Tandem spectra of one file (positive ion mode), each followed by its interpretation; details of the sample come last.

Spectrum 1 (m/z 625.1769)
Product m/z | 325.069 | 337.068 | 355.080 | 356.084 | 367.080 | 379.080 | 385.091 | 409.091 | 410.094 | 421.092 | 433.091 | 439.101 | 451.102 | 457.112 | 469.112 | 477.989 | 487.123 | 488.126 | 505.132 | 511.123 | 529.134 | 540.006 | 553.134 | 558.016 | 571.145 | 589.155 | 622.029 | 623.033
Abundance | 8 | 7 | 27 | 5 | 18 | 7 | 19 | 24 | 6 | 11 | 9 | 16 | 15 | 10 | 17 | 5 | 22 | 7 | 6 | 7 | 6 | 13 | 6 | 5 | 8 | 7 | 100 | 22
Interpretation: The ion is C28H33O16+. Estimated probability 1.00. Elutes at 206 s.
Peaks:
- 325.069: C18H13O6+
- 337.068: C19H13O6+
- 379.080: C14H19O12+
- 409.091: C15H21O13+
- 421.092: C16H21O13+
- 433.091: C17H21O13+
- 439.101: C16H23O14+
- 451.102: C17H23O14+
- 469.112: C17H25O15+
- 505.132: C24H25O12+
- 529.134: C26H25O12+ (loss of C2H8O4)
- 571.145: C28H27O13+ (loss of 3 H2O)

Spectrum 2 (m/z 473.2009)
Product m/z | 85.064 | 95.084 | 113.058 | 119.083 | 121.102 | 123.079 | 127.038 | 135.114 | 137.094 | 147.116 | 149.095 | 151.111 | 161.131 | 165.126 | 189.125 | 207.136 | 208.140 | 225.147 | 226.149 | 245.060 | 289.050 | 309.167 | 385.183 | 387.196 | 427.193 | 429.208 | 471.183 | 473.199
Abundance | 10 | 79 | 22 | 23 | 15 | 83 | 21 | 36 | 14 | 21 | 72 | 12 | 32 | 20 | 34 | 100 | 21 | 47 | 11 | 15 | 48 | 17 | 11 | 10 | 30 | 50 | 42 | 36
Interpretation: Likely formula C22H32O11 ([M+H]+, ion C22H33O11+). Estimated probability 0.87. Elutes at 223 s.
Peaks:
- 85.064: C5H9O+
- 95.084: C7H11+
- 113.058: C6H9O2+
- 119.083: C9H11+
- 121.102: C9H13+
- 123.079: C8H11O+
- 127.038: C6H7O3+
- 135.114: C10H15+
- 137.094: C9H13O+
- 147.116: C11H15+
- 149.095: C10H13O+
- 151.111: C10H15O+
- 161.131: C12H17+
- 165.126: C11H17O+
- 189.125: C13H17O+
- 207.136: C13H19O2+
- 225.147: C13H21O3+
- 245.060: C10H13O7+
- 289.050: C11H13O9+
- 309.167: C17H25O5+
- 385.183: C19H29O8+ (loss of C3H4O3)
- 387.196: C19H31O8+ (loss of C3H2O3)
- 427.193: C21H31O9+ (loss of CH2O2)
- 429.208: C21H33O9+ (loss of CO2)
- 473.199: C22H33O11+ precursor

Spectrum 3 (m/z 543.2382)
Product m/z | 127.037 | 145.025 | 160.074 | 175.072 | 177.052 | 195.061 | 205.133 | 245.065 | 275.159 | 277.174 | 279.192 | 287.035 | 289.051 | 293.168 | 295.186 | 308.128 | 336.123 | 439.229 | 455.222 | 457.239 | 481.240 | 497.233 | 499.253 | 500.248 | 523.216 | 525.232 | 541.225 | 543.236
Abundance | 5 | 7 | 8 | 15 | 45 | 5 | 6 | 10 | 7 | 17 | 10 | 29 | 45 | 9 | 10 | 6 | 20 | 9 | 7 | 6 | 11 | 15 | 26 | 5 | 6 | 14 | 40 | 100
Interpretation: Likely formula C24H40O12 ([M+Na]+, ion C24H40NaO12+). This scan alone may not settle the call. Estimated probability 0.89. Elutes at 228 s.
Peaks:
- 145.025: C7H6NaO2+
- 245.065: C10H13O7+
- 293.168: C15H26NaO4+
- 481.240: C23H38NaO9+ (loss of CH2O3)
- 497.233: C23H38NaO10+ (loss of CH2O2)
- 543.236: C24H40NaO12+ precursor

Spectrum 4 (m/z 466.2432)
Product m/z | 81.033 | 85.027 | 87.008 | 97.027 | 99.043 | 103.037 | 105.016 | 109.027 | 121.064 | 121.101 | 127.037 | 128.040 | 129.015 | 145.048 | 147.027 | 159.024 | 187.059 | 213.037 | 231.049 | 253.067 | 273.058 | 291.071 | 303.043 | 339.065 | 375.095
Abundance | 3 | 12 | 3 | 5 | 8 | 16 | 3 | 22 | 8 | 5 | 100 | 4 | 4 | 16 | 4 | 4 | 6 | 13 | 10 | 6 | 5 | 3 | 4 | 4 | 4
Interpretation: Likely formula C24H35NO8 ([M+H]+, ion C24H36NO8+). This scan alone may not settle the call. Estimated probability 0.88. Elutes at 230 s.
Peaks:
- 85.027: C4H5O2+
- 97.027: C5H5O2+
- 99.043: C5H7O2+
- 103.037: C4H7O3+
- 109.027: C6H5O2+
- 121.064: C8H9O+
- 121.101: C9H13+
- 127.037: C6H7O3+
- 129.015: C5H5O4+
- 145.048: C6H9O4+
- 147.027: C5H7O5+
- 187.059: C8H11O5+
- 213.037: C9H9O6+
- 253.067: C12H13O6+
- 273.058: C11H13O8+

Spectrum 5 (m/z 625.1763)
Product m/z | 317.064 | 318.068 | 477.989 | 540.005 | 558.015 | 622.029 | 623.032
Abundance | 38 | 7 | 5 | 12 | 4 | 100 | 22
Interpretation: The ion is C28H33O16+. Much of the strong signal is not assigned to this ion. Elutes at 240 s.

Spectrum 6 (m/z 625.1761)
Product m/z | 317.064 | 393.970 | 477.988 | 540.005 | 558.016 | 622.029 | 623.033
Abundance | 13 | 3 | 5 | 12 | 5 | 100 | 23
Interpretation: The ion is C28H33O16+. Much of the strong signal is not assigned to this ion. Elutes at 241 s.

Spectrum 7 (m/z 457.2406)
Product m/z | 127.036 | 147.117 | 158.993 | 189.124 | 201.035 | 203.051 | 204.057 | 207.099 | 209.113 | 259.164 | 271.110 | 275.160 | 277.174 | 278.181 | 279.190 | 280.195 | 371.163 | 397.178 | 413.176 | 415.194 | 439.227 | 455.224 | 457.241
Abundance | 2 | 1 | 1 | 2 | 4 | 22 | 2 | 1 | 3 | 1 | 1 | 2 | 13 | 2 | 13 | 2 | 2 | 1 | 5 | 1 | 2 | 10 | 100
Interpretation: Likely formula C21H38O9 ([M+Na]+, ion C21H38NaO9+). This scan alone may not settle the call. Estimated probability 0.88. Elutes at 218 s.
Peaks:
- 147.117: C11H15+
- 201.035: C6H10NaO6+
- 207.099: C12H15O3+
- 259.164: C15H24NaO2+
- 271.110: C11H20NaO6+
- 275.160: C15H24NaO3+
- 277.174: C15H26NaO3+
- 397.178: C18H30NaO8+ (loss of C3H8O)
- 413.176: C18H30NaO9+ (loss of C3H8)
- 439.227: C21H36NaO8+ (loss of H2O)
- 457.241: C21H38NaO9+ precursor

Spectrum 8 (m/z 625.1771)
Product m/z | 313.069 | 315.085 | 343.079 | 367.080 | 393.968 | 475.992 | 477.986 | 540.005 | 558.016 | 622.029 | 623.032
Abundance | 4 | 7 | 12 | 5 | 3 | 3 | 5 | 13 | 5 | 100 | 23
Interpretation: The ion is C28H33O16+. Much of the strong signal is not assigned to this ion. Elutes at 224 s.

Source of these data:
Source given for the study: food metagenome
Acquired on: maXis
Preparation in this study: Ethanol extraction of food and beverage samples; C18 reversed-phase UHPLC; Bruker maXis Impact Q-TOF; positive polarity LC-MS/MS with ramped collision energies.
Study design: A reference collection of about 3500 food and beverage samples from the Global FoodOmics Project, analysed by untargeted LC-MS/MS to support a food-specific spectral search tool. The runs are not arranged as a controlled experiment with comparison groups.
Material: food and beverage
Method: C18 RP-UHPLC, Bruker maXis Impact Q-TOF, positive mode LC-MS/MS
Extract: ethanol
Data set: Global Foodomics dataset 3500
Keywords: food
